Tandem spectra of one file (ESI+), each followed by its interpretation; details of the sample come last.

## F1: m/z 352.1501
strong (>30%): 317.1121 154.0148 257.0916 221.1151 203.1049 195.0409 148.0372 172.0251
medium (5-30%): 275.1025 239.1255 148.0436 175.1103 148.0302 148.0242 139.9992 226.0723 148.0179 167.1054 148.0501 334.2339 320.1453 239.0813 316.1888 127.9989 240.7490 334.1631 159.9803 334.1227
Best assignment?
Mass differences fit H2O + NH3 to 317.1121. Small ions: 167.1054 C10H15O2+. Retention 6.1 min.

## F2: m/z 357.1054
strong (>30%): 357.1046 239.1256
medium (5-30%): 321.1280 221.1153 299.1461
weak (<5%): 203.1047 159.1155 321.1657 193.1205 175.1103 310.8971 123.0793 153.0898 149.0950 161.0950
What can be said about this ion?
Mass differences fit HCl to 321.1280. Small ions: 159.1155 C12H15+, 123.0793 C8H11O+. Retention 6.0 min.

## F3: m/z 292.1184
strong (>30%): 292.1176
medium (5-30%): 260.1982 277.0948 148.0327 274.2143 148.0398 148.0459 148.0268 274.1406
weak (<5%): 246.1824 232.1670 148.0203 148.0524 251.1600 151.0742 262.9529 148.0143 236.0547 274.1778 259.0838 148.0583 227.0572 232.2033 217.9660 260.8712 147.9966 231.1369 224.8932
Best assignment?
Composition C11H19N5NaOS+; not identified further. Another ion of the same compound would help confirm this. Retention 6.1 min.

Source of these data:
Listed for the study as a whole: Synechococcus, environmental samples
Acquired on: Orbitrap Fusion
Preparation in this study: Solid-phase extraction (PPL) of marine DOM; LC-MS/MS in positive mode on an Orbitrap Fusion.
Sample metadata: method: positive mode MS2, Orbitrap Fusion; material: algal extract
Study: DOM Interlab-LCMS 2021 - lab20
